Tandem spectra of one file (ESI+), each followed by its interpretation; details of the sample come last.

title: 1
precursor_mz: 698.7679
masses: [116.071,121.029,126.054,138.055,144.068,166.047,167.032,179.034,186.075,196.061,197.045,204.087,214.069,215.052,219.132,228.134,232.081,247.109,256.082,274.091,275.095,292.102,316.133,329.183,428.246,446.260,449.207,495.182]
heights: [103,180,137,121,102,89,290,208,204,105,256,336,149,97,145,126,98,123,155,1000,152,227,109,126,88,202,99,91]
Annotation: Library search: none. No formula scored well. Small ions: 138.055 C7H8NO2+, 116.071 C5H10NO2+. It comes off at 1.6 min.

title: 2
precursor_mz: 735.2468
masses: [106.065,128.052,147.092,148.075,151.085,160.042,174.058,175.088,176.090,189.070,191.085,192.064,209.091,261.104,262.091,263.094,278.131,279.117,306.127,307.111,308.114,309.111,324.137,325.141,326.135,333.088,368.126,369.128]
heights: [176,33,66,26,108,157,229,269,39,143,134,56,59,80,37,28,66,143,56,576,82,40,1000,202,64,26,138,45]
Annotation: Best ion formula, uncertain: C32H43N6O10S2+. It comes off at 1.5 min.
Annotated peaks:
278.131 C14H20N3OS+
261.104 C5H17N4O8+
209.091 C10H13N2O3+
174.058 C7H12NO2S+
160.042 C6H10NO2S+
151.085 C8H11N2O+
147.092 C9H11N2+
106.065 C7H8N+
Ranked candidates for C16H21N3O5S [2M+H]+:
CC1(C)SC(C(NC(=O)C(N)c2ccccc2)C(=O)O)NC1C(=O)O: 30%
not listed: 70%

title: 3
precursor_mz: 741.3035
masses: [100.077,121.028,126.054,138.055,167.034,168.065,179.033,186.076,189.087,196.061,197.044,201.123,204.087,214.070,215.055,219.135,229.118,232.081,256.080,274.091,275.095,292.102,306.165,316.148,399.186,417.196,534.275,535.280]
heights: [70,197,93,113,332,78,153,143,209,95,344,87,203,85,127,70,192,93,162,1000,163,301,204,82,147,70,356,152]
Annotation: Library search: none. Candidate ion formulas, none certain: C29H49N4O18+ (score 0.53, explains 100%). If right, neutral C29H48N4O18, [M+H]+. Assuming C29H49N4O18+: assigned ions: 534.275 C21H44NO14+, 316.148 C13H22N3O6+, 306.165 C12H24N3O6+, 292.102 C11H18NO8+, 274.091 C11H16NO7+, 256.080 C11H14NO6+, 232.081 C9H14NO6+, 229.118 C10H17N2O4+, 214.070 C9H12NO5+, 204.087 C8H14NO5+, 201.123 C9H17N2O3+, 197.044 C9H9O5+, 196.061 C9H10NO4+, 189.087 C7H13N2O4+, 186.076 C8H12NO4+, 179.033 C9H7O4+, 168.065 C8H10NO3+, 167.034 C8H7O4+, 138.055 C7H8NO2+, 126.054 C6H8NO2+, 121.028 C7H5O2+. It comes off at 1.6 min.

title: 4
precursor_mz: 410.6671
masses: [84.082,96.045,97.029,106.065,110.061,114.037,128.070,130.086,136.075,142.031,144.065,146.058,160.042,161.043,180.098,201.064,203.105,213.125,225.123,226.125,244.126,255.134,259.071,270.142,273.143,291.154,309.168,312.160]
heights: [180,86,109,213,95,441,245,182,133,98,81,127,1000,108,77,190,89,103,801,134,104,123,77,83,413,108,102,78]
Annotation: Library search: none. No formula scored well. Small ions: 144.065 C6H10NO3+, 106.065 C7H8N+, 97.029 C5H5O2+, 96.045 C5H6NO+. It comes off at 1.6 min.

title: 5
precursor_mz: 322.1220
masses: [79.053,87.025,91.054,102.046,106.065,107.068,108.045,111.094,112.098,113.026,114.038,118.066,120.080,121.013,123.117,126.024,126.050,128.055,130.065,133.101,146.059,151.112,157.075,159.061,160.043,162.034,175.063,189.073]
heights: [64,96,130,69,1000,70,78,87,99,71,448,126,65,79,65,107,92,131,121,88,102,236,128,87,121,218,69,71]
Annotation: C15H20N3O3S+; most likely C15H19N3O3S as [M+H]+. No structure assigned. It comes off at 2.0 min.
Annotated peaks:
189.073 C12H13S+ loss of C3H7N3O3
160.043 C6H10NO2S+ loss of C9H10N2O
157.075 C10H9N2+ loss of C5H11NO3S
151.112 C10H15O+ loss of C5H5N3O2S
146.059 C9H8NO+ loss of C6H12N2O2S
133.101 C10H13+ loss of C5H7N3O3S
130.065 C9H8N+ loss of C6H12N2O3S
126.024 C5H6N2S+•
123.117 C9H15+ loss of C6H5N3O3S
120.080 C8H10N+
114.038 C5H8NS+
106.065 C7H8N+
91.054 C7H7+
79.053 C6H7+

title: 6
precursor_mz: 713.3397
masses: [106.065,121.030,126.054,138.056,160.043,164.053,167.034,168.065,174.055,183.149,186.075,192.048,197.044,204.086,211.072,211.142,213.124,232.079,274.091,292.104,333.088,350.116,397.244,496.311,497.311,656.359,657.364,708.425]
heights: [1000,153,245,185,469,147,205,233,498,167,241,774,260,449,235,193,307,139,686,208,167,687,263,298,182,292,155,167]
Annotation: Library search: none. No formula scored well. Small ions: 168.065 C8H10NO3+, 106.065 C7H8N+. It comes off at 1.8 min.

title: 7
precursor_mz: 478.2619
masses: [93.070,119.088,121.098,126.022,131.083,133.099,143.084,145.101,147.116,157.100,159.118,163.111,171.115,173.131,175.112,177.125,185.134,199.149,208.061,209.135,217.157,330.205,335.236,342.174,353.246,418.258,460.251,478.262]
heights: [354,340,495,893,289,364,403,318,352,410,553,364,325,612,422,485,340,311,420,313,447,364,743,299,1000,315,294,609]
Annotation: C26H40NO5S+; most likely C26H39NO5S as [M+H]+. No structure assigned. Class: Steroids and steroid derivatives. A better scan would help confirm this. It comes off at 2.5 min.
Annotated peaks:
478.262 C26H40NO5S+ precursor
460.251 C26H38NO4S+ loss of H2O
418.258 C24H36NO5+ loss of C2H4S
353.246 C24H33O2+ loss of C2H7NO3S
342.174 C17H28NO4S+ loss of C9H12O
335.236 C24H31O+ loss of C2H9NO4S
330.205 C20H28NO3+ loss of C6H12O2S
209.135 C13H21S+
199.149 C15H19+
175.112 C12H15O+
163.111 C11H15O+
157.100 C12H13+
147.116 C11H15+
145.101 C11H13+
126.022 C2H8NO3S+
93.070 C7H9+
Ranked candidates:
CC(CCC(=O)NCCS(=O)(=O)O)C1CCC2C3C=CC4=CC(=O)CCC4(C)C3CCC12C as [M+H]+ (in silico): 15%
CC(CCC(=O)NCCS(=O)(=O)O)C1CCC2C3C(O)CC4=CC(=O)CCC4(C)C3CCC12C as [M+H-H2O]+: 5%
not listed: 80%

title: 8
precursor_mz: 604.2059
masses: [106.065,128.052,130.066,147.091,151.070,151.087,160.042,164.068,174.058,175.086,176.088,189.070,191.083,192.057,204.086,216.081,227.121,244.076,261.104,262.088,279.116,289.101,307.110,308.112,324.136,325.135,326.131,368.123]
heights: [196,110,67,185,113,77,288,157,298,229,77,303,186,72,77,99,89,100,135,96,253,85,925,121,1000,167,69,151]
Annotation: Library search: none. No formula scored well. Small ions: 151.087 C8H11N2O+, 147.091 C9H11N2+, 106.065 C7H8N+. It comes off at 1.5 min.

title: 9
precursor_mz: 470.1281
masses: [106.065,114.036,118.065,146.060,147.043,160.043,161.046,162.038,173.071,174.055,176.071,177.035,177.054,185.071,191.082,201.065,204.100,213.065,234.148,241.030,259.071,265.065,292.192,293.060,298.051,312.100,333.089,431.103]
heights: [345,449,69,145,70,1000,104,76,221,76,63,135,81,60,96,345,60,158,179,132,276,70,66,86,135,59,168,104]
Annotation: Reads as calcium adduct ion (CaC15H27N4O9Na+). It comes off at 2.0 min.

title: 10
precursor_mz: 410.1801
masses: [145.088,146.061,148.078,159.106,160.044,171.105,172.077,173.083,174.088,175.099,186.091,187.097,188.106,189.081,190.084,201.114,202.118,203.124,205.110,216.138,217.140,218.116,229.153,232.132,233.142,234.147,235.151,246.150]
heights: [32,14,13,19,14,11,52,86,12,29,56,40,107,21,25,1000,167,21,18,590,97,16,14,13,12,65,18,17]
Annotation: Best ion formula, uncertain: C20H28NO8+. A better scan would help confirm this. It comes off at 2.0 min.
Annotated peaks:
216.138 C14H18NO+ loss of C6H10O7
201.114 C13H15NO+•
188.106 C12H14NO+
186.091 C12H12NO+

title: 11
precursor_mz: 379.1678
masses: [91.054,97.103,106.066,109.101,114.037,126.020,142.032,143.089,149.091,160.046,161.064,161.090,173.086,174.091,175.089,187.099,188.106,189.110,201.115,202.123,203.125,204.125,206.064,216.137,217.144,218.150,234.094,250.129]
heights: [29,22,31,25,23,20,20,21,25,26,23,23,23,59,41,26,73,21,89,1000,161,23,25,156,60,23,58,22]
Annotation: C19H27N2O4S+; most likely C19H26N2O4S as [M+H]+. No structure assigned. A better scan would help confirm this. It comes off at 2.3 min.
Annotated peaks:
234.094 C13H16NOS+ loss of C6H11NO3
216.137 C14H18NO+ loss of C5H9NO3S
202.123 C13H16NO+ loss of C6H11NO3S
188.106 C12H14NO+ loss of C7H13NO3S
175.089 C7H15N2OS+
174.091 C11H12NO+

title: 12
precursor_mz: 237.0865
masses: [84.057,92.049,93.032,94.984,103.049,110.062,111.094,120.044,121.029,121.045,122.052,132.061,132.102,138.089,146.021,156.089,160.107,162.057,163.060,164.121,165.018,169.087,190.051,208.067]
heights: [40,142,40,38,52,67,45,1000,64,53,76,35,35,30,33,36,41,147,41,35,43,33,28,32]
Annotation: [M+H]+ of C11H12N2O4; best candidate, uncertain: 2-[(4-acetamidobenzoyl)amino]acetic acid, CC(=O)Nc1ccc(C(=O)NCC(=O)O)cc1. A better scan would help confirm this. It comes off at 1.6 min.
Annotated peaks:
165.018 C8H5O4+ loss of C3H8N2
120.044 C7H6NO+ loss of C4H7NO3
92.049 C6H6N+ loss of C5H7NO4
Ranked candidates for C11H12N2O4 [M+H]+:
2-[(4-acetamidobenzoyl)amino]acetic acid, CC(=O)Nc1ccc(C(=O)NCC(=O)O)cc1: 68%
not listed: 32%

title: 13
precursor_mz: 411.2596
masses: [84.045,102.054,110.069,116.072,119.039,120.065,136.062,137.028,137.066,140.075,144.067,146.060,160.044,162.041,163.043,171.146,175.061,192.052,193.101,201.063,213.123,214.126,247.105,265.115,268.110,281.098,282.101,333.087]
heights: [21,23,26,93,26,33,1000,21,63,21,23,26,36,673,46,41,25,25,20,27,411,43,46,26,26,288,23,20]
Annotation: [M+H]+ of C20H34N4O5; a weak lead is CC(C)C(N)C(=O)NC(C(=O)N1CCCC1C(=O)N1CCCC1C(=O)O)C(C)C or something close to it. It comes off at 1.7 min.
Annotated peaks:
247.105 C8H15N4O5+ loss of C12H20
213.123 C10H17N2O3+ loss of C10H18N2O2
136.062 C7H8N2O+•
Ranked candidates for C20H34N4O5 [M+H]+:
CC(C)C(N)C(=O)NC(C(=O)N1CCCC1C(=O)N1CCCC1C(=O)O)C(C)C: 62%
not listed: 38%

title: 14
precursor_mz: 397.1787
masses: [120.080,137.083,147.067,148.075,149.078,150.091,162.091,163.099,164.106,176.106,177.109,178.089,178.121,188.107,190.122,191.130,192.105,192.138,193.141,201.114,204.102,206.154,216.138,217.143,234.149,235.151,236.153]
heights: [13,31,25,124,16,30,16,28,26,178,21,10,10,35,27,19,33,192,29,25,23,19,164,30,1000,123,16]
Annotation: Best ion formula, uncertain: C19H29N2O5S+. It comes off at 2.0 min.
Annotated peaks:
234.149 C14H20NO2+ loss of C5H9NO3S
216.138 C14H18NO+ loss of C5H11NO4S
192.138 C12H18NO+
176.106 C11H14NO+
148.075 C9H10NO+

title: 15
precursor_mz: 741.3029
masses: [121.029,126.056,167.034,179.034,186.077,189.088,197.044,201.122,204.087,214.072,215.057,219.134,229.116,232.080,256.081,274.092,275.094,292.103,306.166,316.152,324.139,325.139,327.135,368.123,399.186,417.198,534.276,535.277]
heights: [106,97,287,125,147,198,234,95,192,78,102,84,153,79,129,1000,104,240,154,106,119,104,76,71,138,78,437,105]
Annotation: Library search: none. No formula scored well. Small ions: 126.056 C6H8NO2+. It comes off at 1.6 min.

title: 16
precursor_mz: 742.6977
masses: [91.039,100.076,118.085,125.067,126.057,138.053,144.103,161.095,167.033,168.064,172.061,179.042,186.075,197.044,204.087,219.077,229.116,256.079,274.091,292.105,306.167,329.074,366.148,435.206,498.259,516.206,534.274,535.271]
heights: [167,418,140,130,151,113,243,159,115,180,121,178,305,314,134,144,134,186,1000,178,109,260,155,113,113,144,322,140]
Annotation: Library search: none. No formula scored well. Small ions: 100.076 C5H10NO+, 91.039 C3H7O3+. It comes off at 1.2 min.

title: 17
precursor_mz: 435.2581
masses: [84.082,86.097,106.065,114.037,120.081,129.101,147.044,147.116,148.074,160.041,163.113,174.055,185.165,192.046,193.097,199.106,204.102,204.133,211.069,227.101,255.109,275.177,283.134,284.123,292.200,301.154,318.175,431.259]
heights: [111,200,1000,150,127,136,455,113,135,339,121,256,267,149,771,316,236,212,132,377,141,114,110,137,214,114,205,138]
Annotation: Best ion formula, uncertain: C22H35N4O5+. A better scan would help confirm this. It comes off at 1.9 min.
Annotated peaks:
301.154 C17H21N2O3+ loss of C5H14N2O2
292.200 C16H26N3O2+ loss of C6H9NO3
284.123 C12H18N3O5+ loss of C10H17N
255.109 C10H15N4O4+ loss of C12H20O
204.133 C8H18N3O3+
204.102 C12H14NO2+
199.106 C9H15N2O3+
193.097 C10H13N2O2+
185.165 C10H21N2O+
174.055 C10H8NO2+
148.074 C7H8N4+•
147.116 C11H15+
147.044 C9H7O2+
129.101 C6H13N2O+
120.081 C8H10N+
106.065 C7H8N+

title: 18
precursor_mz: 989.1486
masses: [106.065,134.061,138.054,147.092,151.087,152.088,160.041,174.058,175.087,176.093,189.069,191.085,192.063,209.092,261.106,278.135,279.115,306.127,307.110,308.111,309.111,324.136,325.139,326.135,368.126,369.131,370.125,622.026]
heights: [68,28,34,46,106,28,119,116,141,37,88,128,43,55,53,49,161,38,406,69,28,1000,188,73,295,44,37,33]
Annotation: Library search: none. No formula scored well. Small ions: 151.087 C8H11N2O+, 106.065 C7H8N+. It comes off at 1.5 min.

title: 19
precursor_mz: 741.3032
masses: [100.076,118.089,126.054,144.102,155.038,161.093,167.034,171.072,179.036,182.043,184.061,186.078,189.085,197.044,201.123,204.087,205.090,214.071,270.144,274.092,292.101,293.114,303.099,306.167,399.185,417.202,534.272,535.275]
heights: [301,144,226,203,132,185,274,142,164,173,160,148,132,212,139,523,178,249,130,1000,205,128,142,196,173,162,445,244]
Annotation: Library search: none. No formula scored well. Small ions: 100.076 C5H10NO+. It comes off at 1.3 min.

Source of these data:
Source: Mus musculus
Acquired on: impact
Material: feces
Genotype: ApoE knockout
Project: ApoE-Knockout Mice Hypoxia Antibiotics
Keywords: Fecal, Mouse, Hypoxia
